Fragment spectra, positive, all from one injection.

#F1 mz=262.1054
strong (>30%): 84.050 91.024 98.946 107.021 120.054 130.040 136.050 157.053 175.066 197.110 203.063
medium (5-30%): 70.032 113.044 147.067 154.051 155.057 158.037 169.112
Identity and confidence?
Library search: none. Formula: undetermined. By mass alone: 130.040 C7H4N3+. It comes off at 1.3 min.

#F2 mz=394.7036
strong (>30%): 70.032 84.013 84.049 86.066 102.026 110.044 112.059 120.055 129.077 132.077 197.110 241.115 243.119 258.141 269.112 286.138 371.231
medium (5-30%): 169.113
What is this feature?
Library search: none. Formula: undetermined. It comes off at 2.7 min.

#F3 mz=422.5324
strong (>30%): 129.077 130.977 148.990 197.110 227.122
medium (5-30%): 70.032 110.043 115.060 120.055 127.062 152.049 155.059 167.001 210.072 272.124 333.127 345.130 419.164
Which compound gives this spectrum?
Reads as inorganic or metal-containing ion. A better scan would help confirm this. It comes off at 2.0 min.

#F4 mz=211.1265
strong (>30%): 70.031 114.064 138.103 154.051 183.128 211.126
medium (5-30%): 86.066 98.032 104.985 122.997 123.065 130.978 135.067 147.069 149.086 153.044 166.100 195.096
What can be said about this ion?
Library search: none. Formula: undetermined. It comes off at 1.1 min.

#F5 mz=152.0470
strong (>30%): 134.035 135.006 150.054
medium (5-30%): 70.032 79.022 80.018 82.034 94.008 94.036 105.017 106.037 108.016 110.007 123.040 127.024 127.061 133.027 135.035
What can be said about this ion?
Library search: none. Formula: undetermined. Precursor loses H2O to 134.035. It comes off at 0.3 min.

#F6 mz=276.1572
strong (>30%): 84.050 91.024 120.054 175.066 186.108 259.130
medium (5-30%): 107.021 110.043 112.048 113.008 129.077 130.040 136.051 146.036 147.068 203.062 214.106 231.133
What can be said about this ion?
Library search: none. Formula: undetermined. Precursor loses NH3 to 259.130. It comes off at 0.5 min.

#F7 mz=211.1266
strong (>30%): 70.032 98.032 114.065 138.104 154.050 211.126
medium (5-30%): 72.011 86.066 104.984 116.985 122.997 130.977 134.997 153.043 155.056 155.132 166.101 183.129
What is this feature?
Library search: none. Formula: undetermined. It comes off at 0.1 min.

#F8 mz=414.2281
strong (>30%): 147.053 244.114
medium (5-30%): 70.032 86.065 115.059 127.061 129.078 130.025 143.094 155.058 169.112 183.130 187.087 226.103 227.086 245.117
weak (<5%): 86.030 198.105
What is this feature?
Likely magnesium adduct ion: MgC18H36N3O4S+. It comes off at 1.2 min.

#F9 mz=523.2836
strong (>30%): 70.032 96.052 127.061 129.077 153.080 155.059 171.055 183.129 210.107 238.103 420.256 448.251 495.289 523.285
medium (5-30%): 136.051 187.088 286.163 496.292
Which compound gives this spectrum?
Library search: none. Formula: undetermined. Precursor loses C2H5NO2 to 448.251. It comes off at 2.3 min.

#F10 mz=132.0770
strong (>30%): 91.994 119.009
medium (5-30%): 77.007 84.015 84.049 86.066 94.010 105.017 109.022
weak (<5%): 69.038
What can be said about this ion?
Ion formula C4H10N3O2+; adduct and structure open. A better scan would help confirm this. Much of the strong signal is not assigned to this ion. It comes off at 0.3 min.

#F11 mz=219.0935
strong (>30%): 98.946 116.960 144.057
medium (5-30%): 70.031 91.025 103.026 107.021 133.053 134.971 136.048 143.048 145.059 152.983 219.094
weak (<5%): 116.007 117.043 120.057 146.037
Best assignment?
Reads as inorganic or metal-containing ion. A better scan would help confirm this. It comes off at 1.7 min.

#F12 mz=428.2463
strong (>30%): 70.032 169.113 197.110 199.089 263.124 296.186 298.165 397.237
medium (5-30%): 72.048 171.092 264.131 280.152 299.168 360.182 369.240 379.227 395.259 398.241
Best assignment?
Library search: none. Formula: undetermined. Precursor loses C5H8 to 360.182. By mass alone: 171.092 C11H11N2+. It comes off at 3.3 min.

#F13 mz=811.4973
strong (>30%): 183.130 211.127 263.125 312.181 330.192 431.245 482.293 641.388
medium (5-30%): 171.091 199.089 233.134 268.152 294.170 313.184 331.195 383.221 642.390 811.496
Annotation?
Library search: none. Formula: undetermined. By mass alone: 171.091 C11H11N2+. It comes off at 3.1 min.

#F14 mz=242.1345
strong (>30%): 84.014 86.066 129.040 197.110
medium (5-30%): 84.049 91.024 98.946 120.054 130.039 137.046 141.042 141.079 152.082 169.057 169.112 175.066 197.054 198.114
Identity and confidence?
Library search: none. Formula: undetermined. By mass alone: 137.046 C5H5N4O+. It comes off at 1.2 min.

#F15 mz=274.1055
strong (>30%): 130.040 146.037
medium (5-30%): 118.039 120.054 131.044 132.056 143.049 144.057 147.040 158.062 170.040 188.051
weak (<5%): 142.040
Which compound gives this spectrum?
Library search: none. Formula: undetermined. By mass alone: 132.056 C7H6N3+, 130.040 C7H4N3+. It comes off at 1.8 min.

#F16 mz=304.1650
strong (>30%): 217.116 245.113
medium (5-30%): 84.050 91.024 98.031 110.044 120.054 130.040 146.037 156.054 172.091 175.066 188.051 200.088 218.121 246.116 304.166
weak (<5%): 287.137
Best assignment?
Likely magnesium adduct ion: MgC14H29O3Cl+. It comes off at 0.8 min.

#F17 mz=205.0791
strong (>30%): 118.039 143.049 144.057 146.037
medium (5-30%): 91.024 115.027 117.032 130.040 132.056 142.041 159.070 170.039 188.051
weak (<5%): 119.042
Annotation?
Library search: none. Formula: undetermined. It comes off at 0.8 min.

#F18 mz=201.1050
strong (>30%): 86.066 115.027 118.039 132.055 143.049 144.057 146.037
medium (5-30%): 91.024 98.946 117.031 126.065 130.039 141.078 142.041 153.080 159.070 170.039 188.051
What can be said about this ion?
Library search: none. Formula: undetermined. It comes off at 0.7 min.

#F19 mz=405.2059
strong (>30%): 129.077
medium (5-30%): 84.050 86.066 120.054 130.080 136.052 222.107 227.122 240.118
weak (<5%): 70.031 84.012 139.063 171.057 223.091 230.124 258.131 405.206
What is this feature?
Likely magnesium adduct ion: MgC14H34N2O8Na+. It comes off at 2.1 min.

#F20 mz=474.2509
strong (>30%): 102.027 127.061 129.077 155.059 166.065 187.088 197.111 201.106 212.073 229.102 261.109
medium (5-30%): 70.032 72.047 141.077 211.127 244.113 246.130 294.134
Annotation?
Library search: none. Formula: undetermined. By mass alone: 141.077 C5H9N4O+. It comes off at 1.8 min.

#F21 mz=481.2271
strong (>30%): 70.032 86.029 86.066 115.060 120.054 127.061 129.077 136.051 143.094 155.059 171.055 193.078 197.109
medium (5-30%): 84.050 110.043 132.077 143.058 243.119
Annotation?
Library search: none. Formula: undetermined. It comes off at 2.5 min.

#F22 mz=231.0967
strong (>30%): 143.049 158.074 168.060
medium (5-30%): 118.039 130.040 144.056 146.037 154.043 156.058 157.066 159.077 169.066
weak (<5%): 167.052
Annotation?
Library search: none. Formula: undetermined. By mass alone: 130.040 C7H4N3+. It comes off at 1.6 min.

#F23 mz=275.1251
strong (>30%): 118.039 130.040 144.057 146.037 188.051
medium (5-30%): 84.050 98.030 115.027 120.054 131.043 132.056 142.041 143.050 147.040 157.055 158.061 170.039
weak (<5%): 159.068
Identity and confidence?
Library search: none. Formula: undetermined. By mass alone: 132.056 C7H6N3+, 130.040 C7H4N3+. It comes off at 1.8 min.

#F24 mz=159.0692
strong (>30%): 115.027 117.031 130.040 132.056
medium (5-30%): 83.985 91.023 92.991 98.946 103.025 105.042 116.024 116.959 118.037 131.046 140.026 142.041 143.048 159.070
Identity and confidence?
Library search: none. Formula: undetermined. Precursor loses NH3 to 142.041. It comes off at 0.8 min.

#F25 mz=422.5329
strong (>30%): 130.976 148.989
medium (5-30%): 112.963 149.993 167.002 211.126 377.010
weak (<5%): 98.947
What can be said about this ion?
Reads as inorganic or metal-containing ion. It comes off at 0.1 min.

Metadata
Source: Staphylococcus sp.
Instrument: impact HD
Sample: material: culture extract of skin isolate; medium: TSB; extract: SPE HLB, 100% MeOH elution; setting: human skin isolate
Project: Human Skin Microbiome Isolates
